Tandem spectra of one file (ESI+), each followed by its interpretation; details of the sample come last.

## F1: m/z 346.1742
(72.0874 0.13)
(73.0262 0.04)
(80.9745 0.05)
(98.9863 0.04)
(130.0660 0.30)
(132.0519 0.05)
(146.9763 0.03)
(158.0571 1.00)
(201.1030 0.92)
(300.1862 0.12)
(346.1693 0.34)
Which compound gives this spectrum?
C18H24N3O4+; most likely C18H23N3O4 as [M+H]+. No structure assigned. Retention 360 s.
Peak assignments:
  m/z 130.0660 C9H8N+
  m/z 158.0571 C5H8N3O3+
  m/z 201.1030 C12H13N2O+

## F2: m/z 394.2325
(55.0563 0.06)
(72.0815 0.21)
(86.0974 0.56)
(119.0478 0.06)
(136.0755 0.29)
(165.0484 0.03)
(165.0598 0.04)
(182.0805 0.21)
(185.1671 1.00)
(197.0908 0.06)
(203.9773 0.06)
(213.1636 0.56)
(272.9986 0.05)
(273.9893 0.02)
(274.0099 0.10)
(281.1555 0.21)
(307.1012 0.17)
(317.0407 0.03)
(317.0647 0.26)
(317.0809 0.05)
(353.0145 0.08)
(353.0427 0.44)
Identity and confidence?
Composition C20H32N3O5+; not identified further. Class: Polypeptides. A better scan would help confirm this. Retention 360 s.
Peak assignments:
  m/z 72.0815 C4H10N+
  m/z 86.0974 C5H12N+
  m/z 136.0755 C8H10NO+
  m/z 182.0805 C9H12NO3+
  m/z 213.1636 C16H21+
  m/z 281.1555 C19H21O2+

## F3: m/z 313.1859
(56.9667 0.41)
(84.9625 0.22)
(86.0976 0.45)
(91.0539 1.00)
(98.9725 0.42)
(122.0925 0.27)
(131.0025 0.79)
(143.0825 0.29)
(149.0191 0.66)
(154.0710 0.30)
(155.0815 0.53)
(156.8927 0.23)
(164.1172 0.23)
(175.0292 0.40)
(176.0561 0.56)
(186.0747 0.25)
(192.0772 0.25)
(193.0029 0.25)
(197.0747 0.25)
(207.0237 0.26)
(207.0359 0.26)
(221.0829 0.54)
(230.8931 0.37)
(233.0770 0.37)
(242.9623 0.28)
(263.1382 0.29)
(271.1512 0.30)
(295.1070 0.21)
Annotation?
By mass alone: 91.0539 C7H7+, 86.0976 C5H12N+. Often a marker: 91.0539 (benzyl or tropylium), 86.0976 (leucine or isoleucine immonium); isomers are possible. No formula scored well. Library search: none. Retention 361 s.

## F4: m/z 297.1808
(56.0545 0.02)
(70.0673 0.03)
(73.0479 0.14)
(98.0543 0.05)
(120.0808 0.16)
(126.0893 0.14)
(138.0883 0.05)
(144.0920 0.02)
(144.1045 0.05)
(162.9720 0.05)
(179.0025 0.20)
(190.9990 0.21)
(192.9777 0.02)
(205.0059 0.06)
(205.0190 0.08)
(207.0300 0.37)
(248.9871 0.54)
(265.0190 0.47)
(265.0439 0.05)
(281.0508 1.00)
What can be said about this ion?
Reads as siloxane background ion. Retention 363 s.

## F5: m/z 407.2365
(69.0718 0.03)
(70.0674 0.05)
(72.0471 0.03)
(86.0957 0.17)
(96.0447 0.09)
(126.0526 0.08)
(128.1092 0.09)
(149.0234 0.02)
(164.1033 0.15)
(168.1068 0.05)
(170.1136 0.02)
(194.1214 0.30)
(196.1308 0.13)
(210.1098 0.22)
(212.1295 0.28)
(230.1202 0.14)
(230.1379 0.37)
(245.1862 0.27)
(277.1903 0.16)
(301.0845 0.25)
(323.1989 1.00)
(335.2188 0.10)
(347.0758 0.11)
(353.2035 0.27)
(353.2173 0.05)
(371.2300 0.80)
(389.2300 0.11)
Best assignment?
Mass differences fit C6H10O5 to 245.1862. By mass alone: 86.0957 C5H12N+. Often a marker: 86.0957 (leucine or isoleucine immonium); isomers are possible. No formula scored well. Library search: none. Retention 363 s.

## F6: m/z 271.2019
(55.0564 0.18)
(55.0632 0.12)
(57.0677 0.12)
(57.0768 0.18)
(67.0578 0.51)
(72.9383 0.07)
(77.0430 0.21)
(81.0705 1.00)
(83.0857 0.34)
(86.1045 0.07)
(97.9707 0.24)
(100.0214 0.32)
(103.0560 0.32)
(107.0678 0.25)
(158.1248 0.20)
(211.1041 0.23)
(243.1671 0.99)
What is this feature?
By mass alone: 83.0857 C6H11+, 81.0705 C6H9+. No formula scored well. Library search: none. Retention 366 s.

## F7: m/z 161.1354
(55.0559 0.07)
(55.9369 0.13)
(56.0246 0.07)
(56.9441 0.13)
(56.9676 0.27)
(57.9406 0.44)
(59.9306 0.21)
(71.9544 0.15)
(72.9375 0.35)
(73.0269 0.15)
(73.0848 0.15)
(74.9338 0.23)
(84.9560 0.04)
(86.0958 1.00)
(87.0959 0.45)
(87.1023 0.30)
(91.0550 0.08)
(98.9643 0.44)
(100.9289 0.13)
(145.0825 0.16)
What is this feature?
No formula scored well. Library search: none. Retention 366 s.

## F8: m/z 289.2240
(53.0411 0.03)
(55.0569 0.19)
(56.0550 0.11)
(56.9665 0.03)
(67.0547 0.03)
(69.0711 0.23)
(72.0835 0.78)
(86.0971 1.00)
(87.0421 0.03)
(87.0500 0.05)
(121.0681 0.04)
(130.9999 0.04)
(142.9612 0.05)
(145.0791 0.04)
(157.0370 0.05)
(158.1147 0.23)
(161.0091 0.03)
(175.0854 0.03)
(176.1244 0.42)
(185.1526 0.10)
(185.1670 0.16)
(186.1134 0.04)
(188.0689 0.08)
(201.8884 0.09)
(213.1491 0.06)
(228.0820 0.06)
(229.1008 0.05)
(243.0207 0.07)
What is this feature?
By mass alone: 86.0971 C5H12N+, 69.0711 C5H9+. Often a marker: 86.0971 (leucine or isoleucine immonium); isomers are possible. No formula scored well. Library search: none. Retention 367 s.

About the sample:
Source given for the study: vinegar
Mass spectrometer: Agilent 5977B,  TripleTOF5600
Run details: material: commercial vinegar
Study: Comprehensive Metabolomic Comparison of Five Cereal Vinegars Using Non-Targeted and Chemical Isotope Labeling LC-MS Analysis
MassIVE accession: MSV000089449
